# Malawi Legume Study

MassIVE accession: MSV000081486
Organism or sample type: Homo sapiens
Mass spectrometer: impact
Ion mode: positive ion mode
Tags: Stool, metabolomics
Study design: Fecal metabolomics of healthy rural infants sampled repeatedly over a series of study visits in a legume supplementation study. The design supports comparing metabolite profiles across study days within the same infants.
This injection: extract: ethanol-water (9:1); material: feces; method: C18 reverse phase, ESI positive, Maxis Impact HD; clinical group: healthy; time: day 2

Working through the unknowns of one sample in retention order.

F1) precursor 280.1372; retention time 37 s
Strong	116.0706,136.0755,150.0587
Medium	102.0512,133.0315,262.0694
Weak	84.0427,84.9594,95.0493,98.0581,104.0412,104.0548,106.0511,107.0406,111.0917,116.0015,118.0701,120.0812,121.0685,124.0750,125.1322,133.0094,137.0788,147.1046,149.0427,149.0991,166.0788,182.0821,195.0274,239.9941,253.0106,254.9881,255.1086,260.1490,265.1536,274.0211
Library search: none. Formula candidates: C15H22NO2S+, score 0.64. The first would be C15H21NO2S as [M+H]+. Assuming C15H22NO2S+: peaks explained: 150.0587 C5H12NO2S+, 149.0991 C7H17OS+, 149.0427 C9H9S+, 136.0755 C8H10NO+, 133.0315 C5H9O2S+, 125.1322 C9H17+, 124.0750 C7H10NO+, 121.0685 C5H13OS+, 120.0812 C8H10N+, 116.0706 C5H10NO2+, 95.0493 C6H7O+.

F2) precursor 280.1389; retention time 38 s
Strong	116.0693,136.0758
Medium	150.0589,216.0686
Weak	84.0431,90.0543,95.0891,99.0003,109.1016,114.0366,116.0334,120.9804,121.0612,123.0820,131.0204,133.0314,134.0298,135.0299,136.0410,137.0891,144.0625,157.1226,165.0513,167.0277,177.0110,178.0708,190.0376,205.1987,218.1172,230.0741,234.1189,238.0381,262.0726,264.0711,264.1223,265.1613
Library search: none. Formula: undetermined. Small ions: 116.0334 C4H6NO3+, 109.1016 C8H13+, 90.0543 C3H8NO2+.

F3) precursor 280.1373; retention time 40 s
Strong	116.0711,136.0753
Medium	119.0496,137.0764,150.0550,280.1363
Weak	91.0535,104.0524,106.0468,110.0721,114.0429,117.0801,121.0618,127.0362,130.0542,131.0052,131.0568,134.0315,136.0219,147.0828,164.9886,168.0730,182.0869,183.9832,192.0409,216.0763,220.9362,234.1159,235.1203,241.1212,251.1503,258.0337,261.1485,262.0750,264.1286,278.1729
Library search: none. Formula candidates: C15H22NO2S+, score 0.46. Small ions: 116.0711 C5H10NO2+.

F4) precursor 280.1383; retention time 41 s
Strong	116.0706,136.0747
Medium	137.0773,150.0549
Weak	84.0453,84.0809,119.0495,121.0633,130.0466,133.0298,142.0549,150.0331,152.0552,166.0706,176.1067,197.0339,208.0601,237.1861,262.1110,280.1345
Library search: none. Formula candidates: C11H22NO7+, score 0.60. Assuming C11H22NO7+: assigned ions: 166.0706 C5H12NO5+, 152.0552 C4H10NO5+, 150.0549 C8H8NO2+, 119.0495 C8H7O+.

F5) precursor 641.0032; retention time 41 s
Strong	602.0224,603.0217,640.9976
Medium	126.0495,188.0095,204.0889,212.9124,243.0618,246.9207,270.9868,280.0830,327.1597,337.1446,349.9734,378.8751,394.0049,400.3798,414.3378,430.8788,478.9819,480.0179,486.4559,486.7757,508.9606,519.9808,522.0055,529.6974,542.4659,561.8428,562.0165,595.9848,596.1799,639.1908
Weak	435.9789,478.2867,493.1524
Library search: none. Formula: undetermined. Mass differences fit CH3NO to 595.9848, C5H8O4 to 508.9606.

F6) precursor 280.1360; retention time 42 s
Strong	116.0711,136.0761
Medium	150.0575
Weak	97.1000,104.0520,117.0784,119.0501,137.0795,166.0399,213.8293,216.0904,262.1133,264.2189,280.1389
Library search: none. Formula candidates: C15H22NO2S+, score 0.29. Small ions: 116.0711 C5H10NO2+.

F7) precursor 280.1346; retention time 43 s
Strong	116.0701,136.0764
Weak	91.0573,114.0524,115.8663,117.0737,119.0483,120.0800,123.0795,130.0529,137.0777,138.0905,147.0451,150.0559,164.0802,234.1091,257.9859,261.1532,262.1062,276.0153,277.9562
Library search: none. Formula candidates: C18H18NO2+, score 0.71; C15H22NO2S+, score 0.20. The first would be C18H17NO2 as [M+H]+. Assuming C18H18NO2+: main product ions: 150.0559 C8H8NO2+, 147.0451 C9H7O2+, 138.0905 C8H12NO+, 136.0764 C8H10NO+, 123.0795 C8H11O+, 120.0800 C8H10N+, 119.0483 C8H7O+, 116.0701 C5H10NO2+.

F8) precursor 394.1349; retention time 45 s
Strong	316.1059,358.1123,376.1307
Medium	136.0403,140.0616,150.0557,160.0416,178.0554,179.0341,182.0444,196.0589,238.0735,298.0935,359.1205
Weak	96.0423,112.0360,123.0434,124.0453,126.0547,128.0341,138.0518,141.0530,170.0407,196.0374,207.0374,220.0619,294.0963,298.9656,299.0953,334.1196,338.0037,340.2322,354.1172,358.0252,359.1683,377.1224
Likely formula C15H23NO11 ([M+H]+, ion C15H24NO11+). Confidence 0.82.
Chance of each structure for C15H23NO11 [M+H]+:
CC(=O)NC1C(O)CC(O)(C(=O)O)OC1C(O)C(COC(C)=O)OC(C)=O: 22%
CC(=O)NC1C(O)CC(O)(C(=O)O)OC1C(OC(C)=O)C(O)COC(C)=O: 11%
CC(=O)NC(C(O)CC(=O)C(=O)O)C(O)C(O)C(COC(C)=O)OC(C)=O: 6%
CC(=O)NC1C(O)CC(O)(C(=O)O)OC1C(O)(C(C)=O)C(CO)OC(C)=O: 3%
CC(=O)NC1C(O)CC(O)(C(=O)O)OC1C(OC(C)=O)C(CO)OC(C)=O (in silico): 3%
something else: 55%
Annotated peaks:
358.1123 C15H20NO9+ loss of 2 H2O
298.0935 C13H16NO7+ loss of C2H8O4
294.0963 C14H16NO6+
196.0589 C9H10NO4+
182.0444 C8H8NO4+
179.0341 C9H7O4+
150.0557 C8H8NO2+
136.0403 C7H6NO2+
128.0341 C5H6NO3+
126.0547 C6H8NO2+
123.0434 C7H7O2+

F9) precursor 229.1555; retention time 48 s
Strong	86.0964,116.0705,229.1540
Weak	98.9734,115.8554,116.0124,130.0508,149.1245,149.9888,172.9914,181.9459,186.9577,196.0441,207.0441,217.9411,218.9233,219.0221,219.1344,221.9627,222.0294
Tentative composition C11H21N2O3+. Likely class: Carboxylic acids and derivatives. Confidence 0.65.
Chance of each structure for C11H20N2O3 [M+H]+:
H-Ile-Pro-OH, CCC(C)C(N)C(=O)N1CCCC1C(=O)O: 22%
Leucylproline, CC(C)CC(N)C(=O)N1CCCC1C(=O)O: 9%
something else: 69%
Annotated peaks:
229.1540 precursor
130.0508 C5H8NO3+ loss of C6H13N
116.0705 C5H10NO2+
86.0964 C5H12N+

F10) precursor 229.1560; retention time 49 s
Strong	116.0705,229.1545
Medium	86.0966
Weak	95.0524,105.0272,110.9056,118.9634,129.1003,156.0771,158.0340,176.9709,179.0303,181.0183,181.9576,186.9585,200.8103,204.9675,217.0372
Likely formula C11H20N2O3 ([M+H]+, ion C11H21N2O3+). Likely class: Carboxylic acids and derivatives. Confidence 0.75.
Chance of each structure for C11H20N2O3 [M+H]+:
H-Ile-Pro-OH, CCC(C)C(N)C(=O)N1CCCC1C(=O)O: 13%
Leucylproline, CC(C)CC(N)C(=O)N1CCCC1C(=O)O: 6%
something else: 81%
Annotated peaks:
229.1545 precursor
116.0705 C5H10NO2+
86.0966 C5H12N+

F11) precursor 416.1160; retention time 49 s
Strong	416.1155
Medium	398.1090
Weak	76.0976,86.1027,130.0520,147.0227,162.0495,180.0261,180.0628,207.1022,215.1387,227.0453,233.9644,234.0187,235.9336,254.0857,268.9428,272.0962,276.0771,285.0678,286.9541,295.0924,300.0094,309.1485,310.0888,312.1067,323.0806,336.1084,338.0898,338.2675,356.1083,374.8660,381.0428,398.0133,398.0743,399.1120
Ion formula C15H23NNaO11+; adduct and structure open. Another ion of the same compound would help confirm this.

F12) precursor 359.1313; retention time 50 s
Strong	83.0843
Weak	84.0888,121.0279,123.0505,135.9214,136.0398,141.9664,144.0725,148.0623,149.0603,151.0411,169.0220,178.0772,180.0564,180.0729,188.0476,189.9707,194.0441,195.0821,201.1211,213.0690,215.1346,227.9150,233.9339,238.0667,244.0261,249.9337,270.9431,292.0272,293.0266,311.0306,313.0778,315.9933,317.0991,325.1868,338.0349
Tentative composition C12H27N2O6S2+. Another ion of the same compound would help confirm this.

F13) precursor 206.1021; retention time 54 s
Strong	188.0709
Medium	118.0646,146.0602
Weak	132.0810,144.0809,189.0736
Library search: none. Formula: undetermined. Small ions: 132.0810 C9H10N+.

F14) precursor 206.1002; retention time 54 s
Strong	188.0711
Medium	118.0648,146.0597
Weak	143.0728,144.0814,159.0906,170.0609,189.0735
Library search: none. Formula: undetermined. Small ions: 144.0814 C10H10N+, 118.0648 C8H8N+.

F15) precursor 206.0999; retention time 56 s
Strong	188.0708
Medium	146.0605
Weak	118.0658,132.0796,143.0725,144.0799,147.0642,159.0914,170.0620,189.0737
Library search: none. Formula: undetermined. Small ions: 118.0658 C8H8N+.

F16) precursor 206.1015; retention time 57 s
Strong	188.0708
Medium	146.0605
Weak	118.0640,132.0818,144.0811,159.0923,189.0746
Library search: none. Formula: undetermined. Small ions: 144.0811 C10H10N+, 132.0818 C9H10N+.
